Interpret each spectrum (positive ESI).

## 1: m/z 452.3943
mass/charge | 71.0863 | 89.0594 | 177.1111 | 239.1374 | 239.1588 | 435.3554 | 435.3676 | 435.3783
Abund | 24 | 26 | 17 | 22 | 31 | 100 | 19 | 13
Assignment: Tentative composition C24H54NO6+. tR 34.4 min.

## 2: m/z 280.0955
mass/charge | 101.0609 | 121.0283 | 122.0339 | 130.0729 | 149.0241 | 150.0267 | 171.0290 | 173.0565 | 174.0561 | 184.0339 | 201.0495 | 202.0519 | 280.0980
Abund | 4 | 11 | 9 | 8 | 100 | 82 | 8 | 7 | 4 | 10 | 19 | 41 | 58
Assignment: Tentative composition C17H14NO3+. Estimated probability 0.53. tR 34.7 min.
Fragment ions: 121.0283 = C7H5O2+ (C10H9NO lost); 149.0241 = C8H5O3+ (C9H9N lost); 174.0561 = C10H8NO2+ (C7H6O lost); 202.0519 = C11H8NO3+ (C6H6 lost); 280.0980 = C17H14NO3+ precursor

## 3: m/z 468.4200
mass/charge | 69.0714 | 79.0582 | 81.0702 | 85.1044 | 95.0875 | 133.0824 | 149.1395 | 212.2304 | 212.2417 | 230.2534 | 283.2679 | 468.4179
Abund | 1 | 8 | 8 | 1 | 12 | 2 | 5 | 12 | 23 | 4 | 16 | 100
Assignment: Tentative composition C32H54NO+. tR 34.4 min.

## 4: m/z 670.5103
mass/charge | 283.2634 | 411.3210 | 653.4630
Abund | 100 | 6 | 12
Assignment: Tentatively CCCCCCCCCCCCCCCC(=O)OCCOCCOCCOCCOCCOCCOCCOCCOCCO or a related isomer (C34H68O11, [M+NH4]+). Class: Fatty Acyls. A better scan would help confirm this. Estimated probability 0.64. tR 34.7 min.
Structure candidates for C34H68O11 [M+NH4]+, most likely first: 0.64 CCCCCCCCCCCCCCCC(=O)OCCOCCOCCOCCOCCOCCOCCOCCOCCO; 0.36 none of these
Fragment ions: 283.2634 = C18H35O2+

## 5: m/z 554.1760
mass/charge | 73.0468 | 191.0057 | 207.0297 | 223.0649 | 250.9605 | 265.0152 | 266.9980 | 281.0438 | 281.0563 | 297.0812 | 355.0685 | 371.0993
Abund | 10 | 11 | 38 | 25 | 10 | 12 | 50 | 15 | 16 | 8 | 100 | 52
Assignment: Reads as siloxane background ion. Estimated probability 0.95. tR 34.3 min.

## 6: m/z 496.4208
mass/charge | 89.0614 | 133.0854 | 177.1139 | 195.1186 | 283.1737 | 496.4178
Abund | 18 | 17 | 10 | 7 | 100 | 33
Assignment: Composition C26H58NO7+; not identified further. A better scan would help confirm this. tR 34.0 min.

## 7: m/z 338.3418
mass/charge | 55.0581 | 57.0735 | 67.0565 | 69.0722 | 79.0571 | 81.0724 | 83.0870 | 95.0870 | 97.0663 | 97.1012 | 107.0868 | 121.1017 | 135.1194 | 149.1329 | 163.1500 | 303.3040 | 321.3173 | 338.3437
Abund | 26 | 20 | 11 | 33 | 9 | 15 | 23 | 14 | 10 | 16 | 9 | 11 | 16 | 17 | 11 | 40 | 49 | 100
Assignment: Composition C22H44NO+; not identified further. A better scan would help confirm this. tR 34.5 min.

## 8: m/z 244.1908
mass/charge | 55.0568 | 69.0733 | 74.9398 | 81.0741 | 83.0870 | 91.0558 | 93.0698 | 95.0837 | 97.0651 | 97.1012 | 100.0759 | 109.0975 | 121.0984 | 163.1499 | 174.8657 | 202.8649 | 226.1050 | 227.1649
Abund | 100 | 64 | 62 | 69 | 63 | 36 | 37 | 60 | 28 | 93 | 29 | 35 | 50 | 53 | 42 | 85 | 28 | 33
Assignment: Composition C13H26NO3+; not identified further. Some main peaks are unassigned, so the spectrum may be mixed. tR 34.4 min.

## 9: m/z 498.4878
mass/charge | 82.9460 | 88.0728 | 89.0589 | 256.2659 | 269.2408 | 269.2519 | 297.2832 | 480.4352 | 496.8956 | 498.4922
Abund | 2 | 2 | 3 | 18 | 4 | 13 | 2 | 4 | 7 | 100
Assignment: Tentative composition C31H64NO3+. tR 34.1 min.

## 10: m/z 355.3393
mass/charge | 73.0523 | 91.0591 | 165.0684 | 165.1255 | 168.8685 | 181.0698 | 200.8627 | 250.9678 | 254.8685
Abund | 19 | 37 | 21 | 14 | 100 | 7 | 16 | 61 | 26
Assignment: Tentative composition C22H44NO2+. What was isolated is the M+1 isotope of that ion. tR 33.9 min.

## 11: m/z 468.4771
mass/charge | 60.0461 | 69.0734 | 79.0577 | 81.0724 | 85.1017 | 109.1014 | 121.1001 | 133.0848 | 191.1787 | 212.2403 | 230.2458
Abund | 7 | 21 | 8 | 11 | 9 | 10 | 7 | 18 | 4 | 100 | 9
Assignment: Composition C30H62NO2+; not identified further. A better scan would help confirm this. tR 34.3 min.

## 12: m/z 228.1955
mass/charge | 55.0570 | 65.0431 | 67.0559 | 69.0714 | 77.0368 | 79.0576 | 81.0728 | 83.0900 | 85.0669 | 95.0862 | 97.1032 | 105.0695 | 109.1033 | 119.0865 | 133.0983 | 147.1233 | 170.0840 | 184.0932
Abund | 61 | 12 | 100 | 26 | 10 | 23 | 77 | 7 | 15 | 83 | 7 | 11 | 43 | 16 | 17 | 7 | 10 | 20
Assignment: Composition C13H26NO2+; not identified further. A better scan would help confirm this. Some main peaks are unassigned, so the spectrum may be mixed. tR 34.4 min.

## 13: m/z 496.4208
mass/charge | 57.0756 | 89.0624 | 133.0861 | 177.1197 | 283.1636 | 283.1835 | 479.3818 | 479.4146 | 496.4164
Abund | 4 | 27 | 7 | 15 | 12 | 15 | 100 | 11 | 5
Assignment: Composition C26H58NO7+; not identified further. A better scan would help confirm this. tR 34.3 min.

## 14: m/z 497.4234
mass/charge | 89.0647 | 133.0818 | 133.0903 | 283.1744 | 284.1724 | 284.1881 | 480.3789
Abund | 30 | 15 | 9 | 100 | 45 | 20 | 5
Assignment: Tentative composition C26H58NO7+. What was isolated is the M+1 isotope of that ion. Estimated probability 0.82. tR 34.1 min.

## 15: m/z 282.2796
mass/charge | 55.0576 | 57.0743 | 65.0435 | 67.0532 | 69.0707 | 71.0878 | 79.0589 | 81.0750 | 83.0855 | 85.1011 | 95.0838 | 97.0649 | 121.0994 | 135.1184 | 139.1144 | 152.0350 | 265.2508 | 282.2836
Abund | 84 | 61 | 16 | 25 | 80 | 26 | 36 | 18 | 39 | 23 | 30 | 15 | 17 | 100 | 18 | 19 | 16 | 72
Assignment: Small ions: 85.1011 C6H13+, 83.0855 C6H11+, 69.0707 C5H9+. tR 33.8 min.

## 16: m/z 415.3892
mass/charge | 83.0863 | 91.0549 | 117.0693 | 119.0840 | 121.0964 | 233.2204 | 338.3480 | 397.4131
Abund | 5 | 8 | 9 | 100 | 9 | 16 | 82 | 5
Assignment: Small ions: 121.0964 C4H13N2O2+, 91.0549 C7H7+. tR 34.5 min.

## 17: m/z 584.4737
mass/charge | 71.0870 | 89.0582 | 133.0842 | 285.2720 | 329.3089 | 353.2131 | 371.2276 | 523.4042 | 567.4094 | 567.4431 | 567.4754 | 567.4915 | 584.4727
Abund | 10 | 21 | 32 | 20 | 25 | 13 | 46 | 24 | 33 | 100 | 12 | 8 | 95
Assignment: Tentative composition C30H66NO9+. A better scan would help confirm this. tR 34.3 min.

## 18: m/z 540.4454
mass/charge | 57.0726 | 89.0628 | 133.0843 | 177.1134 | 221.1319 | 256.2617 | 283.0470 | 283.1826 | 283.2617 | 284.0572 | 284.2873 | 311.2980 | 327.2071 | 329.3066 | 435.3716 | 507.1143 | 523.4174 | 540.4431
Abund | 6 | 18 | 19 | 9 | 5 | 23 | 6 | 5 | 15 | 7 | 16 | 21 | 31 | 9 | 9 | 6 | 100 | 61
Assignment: Composition C28H62NO8+; not identified further. A better scan would help confirm this. tR 34.3 min.

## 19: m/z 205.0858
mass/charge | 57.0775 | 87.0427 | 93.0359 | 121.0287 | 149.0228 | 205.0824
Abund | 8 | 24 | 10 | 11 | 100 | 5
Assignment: Likely Monobutyl phthalate, CCCCOC(=O)c1ccccc1C(=O)O (C12H14O4, [M+H-H2O]+). Class: Benzene and substituted derivatives. Estimated probability 0.75. tR 34.8 min.
Structure candidates for C12H14O4 [M+H-H2O]+, most likely first: 0.75 Monobutyl phthalate, CCCCOC(=O)c1ccccc1C(=O)O; 0.25 none of these
Fragment ions: 121.0287 = C7H5O2+ (piece *c1ccccc1C(=O)O); 149.0228 = C8H5O3+ (piece *C(=O)c1ccccc1C(=O)O)

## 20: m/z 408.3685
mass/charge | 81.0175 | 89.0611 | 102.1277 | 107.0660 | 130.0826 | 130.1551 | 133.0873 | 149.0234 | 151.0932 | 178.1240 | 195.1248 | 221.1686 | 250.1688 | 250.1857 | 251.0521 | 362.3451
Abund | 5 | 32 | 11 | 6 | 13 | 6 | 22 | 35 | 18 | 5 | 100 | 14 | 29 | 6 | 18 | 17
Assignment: Tentative composition C22H50NO5+. A better scan would help confirm this. tR 34.2 min.

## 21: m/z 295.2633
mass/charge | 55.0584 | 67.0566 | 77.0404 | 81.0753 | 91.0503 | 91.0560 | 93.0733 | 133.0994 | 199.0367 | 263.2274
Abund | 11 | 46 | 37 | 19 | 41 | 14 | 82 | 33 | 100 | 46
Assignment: Tentative composition C19H35O2+. A better scan would help confirm this. Some main peaks are unassigned, so the spectrum may be mixed. tR 34.4 min.

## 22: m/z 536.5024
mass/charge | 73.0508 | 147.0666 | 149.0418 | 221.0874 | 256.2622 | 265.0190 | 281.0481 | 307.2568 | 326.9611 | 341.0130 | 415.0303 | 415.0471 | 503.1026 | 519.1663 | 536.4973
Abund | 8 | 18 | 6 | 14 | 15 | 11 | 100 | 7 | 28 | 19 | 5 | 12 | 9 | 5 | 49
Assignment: Reads as siloxane background ion. Estimated probability 0.95. tR 34.1 min.

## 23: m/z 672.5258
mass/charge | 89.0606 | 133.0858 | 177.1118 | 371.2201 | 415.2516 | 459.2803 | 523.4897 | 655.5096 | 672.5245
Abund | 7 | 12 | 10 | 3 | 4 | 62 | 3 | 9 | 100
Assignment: Ion C34H74NO11+, likely [M+NH4]+ of C34H70O11; structure open. Estimated probability 0.81. tR 33.8 min.
Structure candidates for C34H70O11 [M+NH4]+, most likely first: 0.35 CCCCCCCCCCCCCCOCCOCCOCCOCCOCCOCCOCCOCCOCCOCCO; 0.05 CCCCCCCCCCCCC(C)OCCOCCOCCOCCOCCOCCOCCOCCOCCOCCO (in silico); 0.60 none of these
Fragment ions: 89.0606 = C4H9O2+; 133.0858 = C6H13O3+; 177.1118 = C8H17O4+; 459.2803 = C20H43O11+; 672.5245 = C34H74NO11+ precursor

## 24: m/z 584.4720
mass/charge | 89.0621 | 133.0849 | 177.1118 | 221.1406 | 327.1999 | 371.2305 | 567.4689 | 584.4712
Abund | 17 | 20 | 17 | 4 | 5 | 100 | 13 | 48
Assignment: Tentative composition C30H66NO9+. A better scan would help confirm this. Estimated probability 0.69. tR 33.9 min.
Structure candidates for C30H62O9 [M+NH4]+, most likely first: 0.26 CCCCCCCCCCCCCCOCCOCCOCCOCCOCCOCCOCCOCCO; 0.74 none of these
Fragment ions: 177.1118 = C8H17O4+; 221.1406 = C10H21O5+; 371.2305 = C16H35O9+; 584.4712 = C30H66NO9+ precursor

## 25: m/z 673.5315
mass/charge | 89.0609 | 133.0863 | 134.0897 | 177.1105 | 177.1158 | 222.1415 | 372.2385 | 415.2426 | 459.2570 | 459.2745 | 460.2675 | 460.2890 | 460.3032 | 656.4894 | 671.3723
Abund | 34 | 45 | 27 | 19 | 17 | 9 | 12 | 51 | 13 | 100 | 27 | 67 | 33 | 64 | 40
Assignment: Tentative composition C34H74NO11+. What was isolated is the M+1 isotope of that ion. tR 33.8 min.

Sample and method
Source given for the study: vinegar
Acquired on: Agilent 5977B,  TripleTOF5600
Material: commercial vinegar
Data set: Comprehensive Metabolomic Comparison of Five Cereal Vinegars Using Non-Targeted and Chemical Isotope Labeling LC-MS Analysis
